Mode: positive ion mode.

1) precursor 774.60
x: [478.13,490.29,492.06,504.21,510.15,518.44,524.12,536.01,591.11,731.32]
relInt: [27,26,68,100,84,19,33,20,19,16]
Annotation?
Ion formula probably C43H85NO8P+. RT 27.7 min.

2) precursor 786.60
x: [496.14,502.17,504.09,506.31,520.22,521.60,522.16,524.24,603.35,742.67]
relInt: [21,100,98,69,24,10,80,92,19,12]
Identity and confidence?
Ion formula probably C44H85NO8P+. RT 26.9 min.

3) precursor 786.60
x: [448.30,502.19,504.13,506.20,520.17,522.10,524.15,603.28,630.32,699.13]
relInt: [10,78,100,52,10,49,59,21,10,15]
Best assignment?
Ion formula probably C44H85NO8P+. RT 27.1 min.

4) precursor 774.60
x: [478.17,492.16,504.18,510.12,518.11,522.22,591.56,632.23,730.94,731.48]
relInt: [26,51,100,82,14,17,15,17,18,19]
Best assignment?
Ion formula probably C43H85NO8P+. RT 27.8 min.

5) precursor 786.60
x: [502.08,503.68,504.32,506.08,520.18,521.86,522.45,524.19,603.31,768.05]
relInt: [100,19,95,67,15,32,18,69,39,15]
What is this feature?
Ion formula probably C44H85NO8P+. RT 27.1 min.

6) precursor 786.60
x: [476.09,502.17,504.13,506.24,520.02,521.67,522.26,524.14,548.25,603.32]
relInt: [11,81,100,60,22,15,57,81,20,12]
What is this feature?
Ion formula probably C44H85NO8P+. RT 27.0 min.

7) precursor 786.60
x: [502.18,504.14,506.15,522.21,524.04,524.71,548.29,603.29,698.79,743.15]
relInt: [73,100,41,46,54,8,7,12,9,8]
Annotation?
Ion formula probably C44H85NO8P+. RT 27.0 min.

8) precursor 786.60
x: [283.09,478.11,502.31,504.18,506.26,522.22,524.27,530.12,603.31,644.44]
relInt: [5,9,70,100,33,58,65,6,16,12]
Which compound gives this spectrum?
Ion formula probably C44H85NO8P+. RT 27.1 min.

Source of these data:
Sample origin: Homo sapiens
Preparation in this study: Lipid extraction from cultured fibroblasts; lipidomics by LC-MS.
Sample metadata: material: fibroblast cells; treatment: mock infection; genotype: PEX11 knockdown
Title: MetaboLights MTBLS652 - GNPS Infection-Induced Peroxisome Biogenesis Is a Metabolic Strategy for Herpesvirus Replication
